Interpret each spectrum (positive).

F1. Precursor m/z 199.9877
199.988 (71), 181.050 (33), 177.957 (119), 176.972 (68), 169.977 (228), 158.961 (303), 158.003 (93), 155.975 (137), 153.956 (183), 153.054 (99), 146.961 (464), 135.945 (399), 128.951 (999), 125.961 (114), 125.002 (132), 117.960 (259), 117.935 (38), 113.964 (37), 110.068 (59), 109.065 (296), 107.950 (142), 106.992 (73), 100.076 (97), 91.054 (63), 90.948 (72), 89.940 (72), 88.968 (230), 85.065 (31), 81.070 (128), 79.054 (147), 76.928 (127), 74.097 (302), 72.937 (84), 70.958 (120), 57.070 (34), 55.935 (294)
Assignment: Likely inorganic or metal-containing ion. Confidence 0.80. Retention 242 s.

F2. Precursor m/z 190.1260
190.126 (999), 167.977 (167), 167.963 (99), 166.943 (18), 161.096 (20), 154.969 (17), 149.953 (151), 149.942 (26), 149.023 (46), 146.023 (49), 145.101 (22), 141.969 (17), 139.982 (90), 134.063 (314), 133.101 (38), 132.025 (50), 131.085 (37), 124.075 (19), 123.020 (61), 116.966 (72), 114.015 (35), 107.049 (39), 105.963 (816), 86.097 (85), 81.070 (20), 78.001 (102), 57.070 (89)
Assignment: Tentative composition C9H20NOS+. Retention 243 s.

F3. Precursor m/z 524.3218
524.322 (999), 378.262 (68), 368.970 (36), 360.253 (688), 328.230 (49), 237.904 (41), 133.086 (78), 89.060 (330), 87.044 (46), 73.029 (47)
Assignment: Tentative composition C28H46NO8+. Confidence 0.64. Retention 243 s.
Peak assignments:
524.322 C28H46NO8+ precursor
378.262 C22H36NO4+
360.253 C22H34NO3+
87.044 C4H7O2+
73.029 C3H5O2+

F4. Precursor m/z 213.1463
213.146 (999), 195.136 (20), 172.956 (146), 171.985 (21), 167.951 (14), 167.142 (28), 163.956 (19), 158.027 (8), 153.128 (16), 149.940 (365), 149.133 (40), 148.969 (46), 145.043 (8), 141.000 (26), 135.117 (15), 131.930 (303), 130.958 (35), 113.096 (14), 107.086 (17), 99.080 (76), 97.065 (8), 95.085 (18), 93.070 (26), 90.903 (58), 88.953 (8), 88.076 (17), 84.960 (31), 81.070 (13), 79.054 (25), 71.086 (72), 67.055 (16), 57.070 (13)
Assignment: Likely inorganic or metal-containing ion. A better scan would help confirm this. Confidence 0.78. Retention 244 s.

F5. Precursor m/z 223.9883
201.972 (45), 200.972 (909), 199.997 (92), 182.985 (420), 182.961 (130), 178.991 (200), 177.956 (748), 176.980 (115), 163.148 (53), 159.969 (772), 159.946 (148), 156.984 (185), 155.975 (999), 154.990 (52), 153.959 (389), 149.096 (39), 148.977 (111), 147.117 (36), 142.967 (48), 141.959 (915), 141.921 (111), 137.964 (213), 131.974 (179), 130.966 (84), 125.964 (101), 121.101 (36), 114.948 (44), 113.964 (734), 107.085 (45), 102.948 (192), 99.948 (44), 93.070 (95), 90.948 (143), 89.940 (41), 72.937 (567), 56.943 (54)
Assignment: Likely inorganic or metal-containing ion. Confidence 0.80. Retention 244 s.

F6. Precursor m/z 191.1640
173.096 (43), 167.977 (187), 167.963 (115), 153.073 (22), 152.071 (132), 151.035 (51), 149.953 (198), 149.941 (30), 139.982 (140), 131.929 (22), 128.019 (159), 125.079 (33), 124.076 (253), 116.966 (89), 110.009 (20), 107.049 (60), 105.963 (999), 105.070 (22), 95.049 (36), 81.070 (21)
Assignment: Tentative composition C10H23O3+. This spectrum alone may not be enough to confirm it. Much of the strong signal is not assigned to this ion. Retention 245 s.

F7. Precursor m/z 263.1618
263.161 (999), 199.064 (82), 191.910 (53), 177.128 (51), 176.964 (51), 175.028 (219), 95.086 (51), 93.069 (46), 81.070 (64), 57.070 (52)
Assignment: Tentative composition C14H24NaO3+. Another ion of the same compound would help confirm this. Retention 247 s.

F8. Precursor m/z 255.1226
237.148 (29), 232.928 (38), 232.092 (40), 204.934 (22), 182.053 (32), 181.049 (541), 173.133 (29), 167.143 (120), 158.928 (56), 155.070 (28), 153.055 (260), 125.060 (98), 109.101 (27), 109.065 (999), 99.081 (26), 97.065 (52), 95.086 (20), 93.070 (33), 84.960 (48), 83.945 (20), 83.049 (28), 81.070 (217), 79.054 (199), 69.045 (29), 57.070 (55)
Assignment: C13H19O5+; most likely C13H18O5 as [M+H]+. No structure assigned. Confidence 0.81. Retention 247 s.
Peak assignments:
181.049 C9H9O4+
167.143 C11H19O+
153.055 C8H9O3+
125.060 C7H9O2+
109.065 C7H9O+
97.065 C6H9O+
81.070 C6H9+
79.054 C6H7+
57.070 C4H9+

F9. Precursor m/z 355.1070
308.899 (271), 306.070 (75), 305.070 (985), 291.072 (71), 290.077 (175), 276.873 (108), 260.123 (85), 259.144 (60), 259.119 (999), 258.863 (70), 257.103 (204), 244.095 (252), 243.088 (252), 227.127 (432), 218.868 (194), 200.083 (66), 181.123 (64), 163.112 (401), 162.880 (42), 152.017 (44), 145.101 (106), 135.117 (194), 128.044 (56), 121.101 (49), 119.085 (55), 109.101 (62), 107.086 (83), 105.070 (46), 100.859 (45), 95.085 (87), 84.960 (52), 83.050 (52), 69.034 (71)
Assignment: C14H19N4O5S+; most likely C14H18N4O5S as [M+H]+. No structure assigned. A better scan would help confirm this. Confidence 0.90. Retention 248 s.
Peak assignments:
305.070 C13H13N4O3S+
291.072 C12H11N4O5+
290.077 C13H12N3O5+
259.119 C13H15N4O2+
257.103 C13H13N4O2+
244.095 C12H12N4O2+•
243.088 C12H11N4O2+
227.127 C12H19O4+
181.123 C11H17O2+
163.112 C11H15O+
152.017 C7H6NOS+
145.101 C11H13+
135.117 C10H15+
121.101 C9H13+
119.085 C9H11+
109.101 C8H13+
107.086 C8H11+
105.070 C8H9+
95.085 C7H11+
83.050 C5H7O+
69.034 C4H5O+

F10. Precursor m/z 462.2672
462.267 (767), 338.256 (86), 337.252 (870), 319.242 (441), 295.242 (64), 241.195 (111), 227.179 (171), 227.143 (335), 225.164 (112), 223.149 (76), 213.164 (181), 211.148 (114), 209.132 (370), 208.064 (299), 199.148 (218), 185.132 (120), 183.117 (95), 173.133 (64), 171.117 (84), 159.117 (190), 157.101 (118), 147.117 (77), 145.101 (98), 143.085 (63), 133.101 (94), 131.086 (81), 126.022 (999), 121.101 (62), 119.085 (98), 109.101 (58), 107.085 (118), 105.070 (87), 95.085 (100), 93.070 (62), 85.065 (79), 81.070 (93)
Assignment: Tentative composition C26H40NO4S+. Confidence 0.64. Retention 249 s.
Peak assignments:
462.267 C26H40NO4S+ precursor
337.252 C24H33O+
319.242 C24H31+
295.242 C22H31+
241.195 C18H25+
227.179 C17H23+
227.143 C16H19O+
225.164 C17H21+
223.149 C17H19+
213.164 C16H21+
211.148 C16H19+
209.132 C16H17+
208.064 C7H14NO4S+
199.148 C15H19+
185.132 C14H17+
183.117 C14H15+
173.133 C13H17+
171.117 C13H15+
159.117 C12H15+
157.101 C12H13+
147.117 C11H15+
145.101 C11H13+
143.085 C11H11+
133.101 C10H13+
131.086 C10H11+
126.022 C2H8NO3S+
121.101 C9H13+
119.085 C9H11+
109.101 C8H13+
107.085 C8H11+
105.070 C8H9+
95.085 C7H11+
93.070 C7H9+
85.065 C5H9O+
81.070 C6H9+

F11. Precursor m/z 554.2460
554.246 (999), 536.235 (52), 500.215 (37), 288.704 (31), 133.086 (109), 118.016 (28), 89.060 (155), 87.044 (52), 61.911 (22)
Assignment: Precursor loses H2O to 536.235, 3 H2O to 500.215. Fragments with one fitting formula: 133.086 C6H13O3+, 89.060 C4H9O2+, 87.044 C4H7O2+. Commonly read as 133.086 (polyethylene glycol unit), 89.060 (polyethylene glycol unit), though other structures fit. Tentative formulas, best first: C27H37N3NaO8+ (83% of fragment height). Retention 249 s.

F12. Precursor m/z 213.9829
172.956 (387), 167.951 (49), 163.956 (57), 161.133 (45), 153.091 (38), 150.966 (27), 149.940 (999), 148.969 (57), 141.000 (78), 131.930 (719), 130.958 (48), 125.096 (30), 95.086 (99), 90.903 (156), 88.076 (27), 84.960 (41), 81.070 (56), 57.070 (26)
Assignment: Likely inorganic or metal-containing ion. A better scan would help confirm this. Confidence 0.78. Retention 250 s.

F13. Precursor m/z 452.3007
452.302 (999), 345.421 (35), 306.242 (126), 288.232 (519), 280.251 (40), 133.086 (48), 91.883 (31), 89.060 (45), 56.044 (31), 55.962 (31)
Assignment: Tentative composition C25H42NO6+. A better scan would help confirm this. Confidence 0.86. Retention 251 s.
Peak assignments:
452.302 C25H42NO6+ precursor
306.242 C19H32NO2+
288.232 C19H30NO+

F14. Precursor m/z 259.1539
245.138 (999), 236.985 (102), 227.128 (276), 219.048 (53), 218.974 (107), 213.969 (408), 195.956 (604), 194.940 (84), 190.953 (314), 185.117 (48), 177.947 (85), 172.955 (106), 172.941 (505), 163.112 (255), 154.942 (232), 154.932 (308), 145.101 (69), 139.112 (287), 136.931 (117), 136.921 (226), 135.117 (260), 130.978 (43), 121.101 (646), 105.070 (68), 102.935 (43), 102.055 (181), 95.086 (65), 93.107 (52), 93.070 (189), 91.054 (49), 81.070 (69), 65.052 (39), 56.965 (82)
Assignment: Tentative composition C13H23O5+. A better scan would help confirm this. Much of the strong signal is not assigned to this ion. Retention 252 s.

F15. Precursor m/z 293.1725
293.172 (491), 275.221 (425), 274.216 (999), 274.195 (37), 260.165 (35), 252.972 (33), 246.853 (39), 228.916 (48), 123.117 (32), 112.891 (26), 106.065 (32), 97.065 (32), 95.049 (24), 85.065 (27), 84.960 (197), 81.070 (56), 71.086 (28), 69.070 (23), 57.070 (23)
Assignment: Tentative composition C15H26NaO4+. A better scan would help confirm this. Retention 252 s.

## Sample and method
Sample origin: Mus musculus
Mass spectrometer: Q Exactive
Preparation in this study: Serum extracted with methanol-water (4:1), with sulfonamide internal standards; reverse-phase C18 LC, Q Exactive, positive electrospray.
Health: healthy
Treatment: control (no sleep deprivation)
Strain: C57BL/6N
Method: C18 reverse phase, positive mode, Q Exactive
Extract: methanol-water (4:1)
Material: serum
Title: ONR Primary - plasma
Tags: sleep, GNPS, plasma, metabolomics
Repository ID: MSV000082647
